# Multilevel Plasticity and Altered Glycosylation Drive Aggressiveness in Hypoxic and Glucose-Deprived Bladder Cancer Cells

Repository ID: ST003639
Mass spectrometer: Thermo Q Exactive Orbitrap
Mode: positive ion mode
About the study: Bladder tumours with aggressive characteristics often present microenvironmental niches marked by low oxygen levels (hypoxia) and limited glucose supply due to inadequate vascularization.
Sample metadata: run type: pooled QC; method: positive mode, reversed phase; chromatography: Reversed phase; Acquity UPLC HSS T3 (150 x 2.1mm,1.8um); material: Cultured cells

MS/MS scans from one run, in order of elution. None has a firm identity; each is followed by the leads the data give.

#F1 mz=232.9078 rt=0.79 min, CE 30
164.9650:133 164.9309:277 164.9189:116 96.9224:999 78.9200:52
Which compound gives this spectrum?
Likely inorganic or metal-containing ion. Confidence 0.65. The spectrum may be mixed.

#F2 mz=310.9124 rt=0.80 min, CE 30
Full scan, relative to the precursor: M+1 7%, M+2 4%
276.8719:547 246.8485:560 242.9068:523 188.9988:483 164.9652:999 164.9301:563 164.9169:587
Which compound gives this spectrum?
Likely inorganic or metal-containing ion. Confidence 0.65.

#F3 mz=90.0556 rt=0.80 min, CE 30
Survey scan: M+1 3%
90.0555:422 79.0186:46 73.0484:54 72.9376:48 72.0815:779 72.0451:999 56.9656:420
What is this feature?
Mass differences fit H2O to 72.0451. Fragments with one fitting formula: 72.0451 C3H6NO+.

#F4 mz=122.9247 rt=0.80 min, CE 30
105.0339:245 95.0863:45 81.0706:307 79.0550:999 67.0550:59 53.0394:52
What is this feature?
No confident match or formula.

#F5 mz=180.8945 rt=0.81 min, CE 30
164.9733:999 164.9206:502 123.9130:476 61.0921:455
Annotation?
Likely inorganic or metal-containing ion. Confidence 0.65. The spectrum may be mixed.

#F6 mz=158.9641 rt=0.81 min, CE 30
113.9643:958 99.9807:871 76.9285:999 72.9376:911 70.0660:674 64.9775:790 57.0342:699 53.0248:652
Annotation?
Likely inorganic or metal-containing ion. Confidence 0.65. The spectrum may be mixed.

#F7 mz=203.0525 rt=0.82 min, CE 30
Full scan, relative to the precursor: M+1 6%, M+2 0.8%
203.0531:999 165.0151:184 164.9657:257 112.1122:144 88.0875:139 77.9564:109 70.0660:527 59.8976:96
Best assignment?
Unassigned.

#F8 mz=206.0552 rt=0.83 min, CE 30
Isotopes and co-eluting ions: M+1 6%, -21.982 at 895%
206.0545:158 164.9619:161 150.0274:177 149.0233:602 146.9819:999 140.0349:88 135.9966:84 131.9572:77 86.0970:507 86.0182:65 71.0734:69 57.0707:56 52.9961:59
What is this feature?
[M+Na]+ of C5H14NO4P, probably Phosphocholine, C[N+](C)(C)CCOP(=O)([O-])O. Confidence 0.76.
Peak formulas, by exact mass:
- 206.0545: C5H14NNaO4P+ (precursor)
- 146.9819: C2H5NaO4P+ (C3H9N lost)
- 86.0970: C5H12N+ (H2NaO4P lost)
- 57.0707: C4H9+ (CH5NNaO4P lost)
Ranked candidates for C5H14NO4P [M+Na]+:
- Phosphocholine, C[N+](C)(C)CCOP(=O)([O-])O: 0.76
- other: 0.24

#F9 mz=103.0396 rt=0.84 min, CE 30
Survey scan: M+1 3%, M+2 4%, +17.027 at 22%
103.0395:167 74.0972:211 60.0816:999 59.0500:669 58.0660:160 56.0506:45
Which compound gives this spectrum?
C4H7O3+; most likely C4H6O3 as [M+H]+. No structure assigned.

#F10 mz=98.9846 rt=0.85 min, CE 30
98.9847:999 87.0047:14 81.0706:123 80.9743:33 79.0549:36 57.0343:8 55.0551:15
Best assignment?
Mass differences fit H2O to 80.9743.

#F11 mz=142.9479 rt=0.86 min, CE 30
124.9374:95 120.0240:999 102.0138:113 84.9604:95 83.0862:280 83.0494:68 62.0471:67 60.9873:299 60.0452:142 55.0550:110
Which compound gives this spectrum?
No confident match or formula. The spectrum may be mixed.

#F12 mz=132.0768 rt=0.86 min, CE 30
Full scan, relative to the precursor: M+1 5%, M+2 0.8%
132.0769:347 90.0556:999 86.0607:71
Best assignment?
[M+H]+ of C4H9N3O2, probably Creatine, CN(CC(=O)O)C(=N)N. Likely class: Carboxylic acids and derivatives. Confidence 0.88.
Peak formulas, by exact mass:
- 132.0769: C4H10N3O2+ (precursor)
- 90.0556: C3H8NO2+ (CH2N2 lost)
Ranked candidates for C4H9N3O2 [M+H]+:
- Creatine, CN(CC(=O)O)C(=N)N: 0.88
- other: 0.12

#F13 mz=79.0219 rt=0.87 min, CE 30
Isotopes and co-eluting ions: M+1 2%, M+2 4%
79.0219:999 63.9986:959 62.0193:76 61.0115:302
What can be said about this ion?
Ion formula probably C2H7OS+. Confidence 0.90.
Peak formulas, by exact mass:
- 79.0219: C2H7OS+ (precursor)
- 61.0115: C2H5S+ (H2O lost)
Ranked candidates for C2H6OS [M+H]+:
- Dimethyl sulfoxide, C[S+](C)[O-]: 0.41
- 2-Mercaptoethanol, OCCS: 0.04
- other: 0.55

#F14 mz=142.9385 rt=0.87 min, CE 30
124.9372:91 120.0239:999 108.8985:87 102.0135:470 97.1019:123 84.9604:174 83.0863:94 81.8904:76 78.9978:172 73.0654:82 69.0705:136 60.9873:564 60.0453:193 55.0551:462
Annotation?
No confident match or formula. The spectrum may be mixed.

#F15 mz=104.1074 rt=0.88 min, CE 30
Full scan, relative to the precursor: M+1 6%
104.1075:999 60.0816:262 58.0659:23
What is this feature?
[M]+ of C5H14NO, probably Choline, C[N+](C)(C)CCO. Likely class: Organonitrogen compounds. Confidence 0.83.
Peak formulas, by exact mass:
- 104.1075: C5H14NO+ (precursor)
- 60.0816: C3H10N+ protonated trimethylamine
- 58.0659: C3H8N+ dimethyliminium
Ranked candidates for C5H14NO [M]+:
- Choline, C[N+](C)(C)CCO: 0.83
- other: 0.17

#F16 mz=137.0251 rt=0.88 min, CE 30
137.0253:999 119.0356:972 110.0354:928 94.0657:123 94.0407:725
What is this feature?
Ion formula probably C7H6NS+. What was isolated is the M+1 isotope of that ion. The spectrum may be mixed.

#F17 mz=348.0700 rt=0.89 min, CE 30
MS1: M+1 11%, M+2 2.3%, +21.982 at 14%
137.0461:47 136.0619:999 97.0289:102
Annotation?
[M+H]+ of C10H14N5O7P, probably adenosine 5'-monophosphate, Nc1ncnc2c1ncn2C1OC(COP(=O)(O)O)C(O)C1O. Likely class: Purine nucleotides. Confidence 0.79.
Peak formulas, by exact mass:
- 137.0461: C5H5N4O+
- 97.0289: C5H5O2+
Ranked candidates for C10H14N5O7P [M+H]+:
- adenosine 5'-monophosphate, Nc1ncnc2c1ncn2C1OC(COP(=O)(O)O)C(O)C1O: 0.79
- 2'-Adenylic acid, Nc1ncnc2c1ncn2C1OC(CO)C(O)C1OP(=O)(O)O: 0.05
- 3'-AMP, Nc1ncnc2c1ncn2C1OC(CO)C(OP(=O)(O)O)C1O: 0.04
- 7-(5-O-phosphono-ribofuranosyl)-7H-purin-2-amine, N=c1nc2ncn(C3OC(COP(=O)(O)O)C(O)C3O)c2c[nH]1: 0.03
- other: 0.09

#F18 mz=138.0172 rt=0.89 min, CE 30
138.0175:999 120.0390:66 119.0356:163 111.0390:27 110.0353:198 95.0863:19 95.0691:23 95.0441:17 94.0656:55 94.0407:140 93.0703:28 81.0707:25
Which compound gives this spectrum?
No confident match or formula. The spectrum may be mixed.

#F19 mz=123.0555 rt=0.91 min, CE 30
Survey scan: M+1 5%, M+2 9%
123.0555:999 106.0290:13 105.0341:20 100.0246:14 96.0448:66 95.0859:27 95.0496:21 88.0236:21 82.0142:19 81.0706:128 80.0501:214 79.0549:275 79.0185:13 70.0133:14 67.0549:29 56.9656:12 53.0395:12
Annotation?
Nicotinamide, NC(=O)c1cccnc1; C6H6N2O, [M+H]+. No standard was run.

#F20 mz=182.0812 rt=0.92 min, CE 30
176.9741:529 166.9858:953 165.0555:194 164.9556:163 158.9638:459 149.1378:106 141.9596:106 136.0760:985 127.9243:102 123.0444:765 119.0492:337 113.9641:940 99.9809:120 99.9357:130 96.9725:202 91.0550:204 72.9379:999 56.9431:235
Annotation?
Composition C9H12NO3+; not identified further. The spectrum may be mixed.

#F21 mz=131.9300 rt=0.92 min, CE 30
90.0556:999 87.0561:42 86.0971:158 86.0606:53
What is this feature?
No confident match or formula. The spectrum may be mixed.

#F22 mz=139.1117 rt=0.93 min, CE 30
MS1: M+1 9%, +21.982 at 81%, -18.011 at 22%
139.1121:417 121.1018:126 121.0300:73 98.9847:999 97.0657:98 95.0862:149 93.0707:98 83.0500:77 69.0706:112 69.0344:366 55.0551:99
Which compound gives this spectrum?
C9H15O+; most likely C9H14O as [M+H]+. No structure assigned.

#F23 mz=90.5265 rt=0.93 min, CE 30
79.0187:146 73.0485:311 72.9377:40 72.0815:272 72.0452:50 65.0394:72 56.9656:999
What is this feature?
No confident match or formula. The spectrum may be mixed.

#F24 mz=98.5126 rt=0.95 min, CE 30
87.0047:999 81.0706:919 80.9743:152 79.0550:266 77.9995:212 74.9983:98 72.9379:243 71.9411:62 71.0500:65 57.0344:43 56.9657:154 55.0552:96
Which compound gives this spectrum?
No annotation. The spectrum may be mixed.

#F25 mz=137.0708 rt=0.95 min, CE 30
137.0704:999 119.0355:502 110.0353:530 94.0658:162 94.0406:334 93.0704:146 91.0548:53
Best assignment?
Composition C7H9N2O+; not identified further. The spectrum may be mixed.
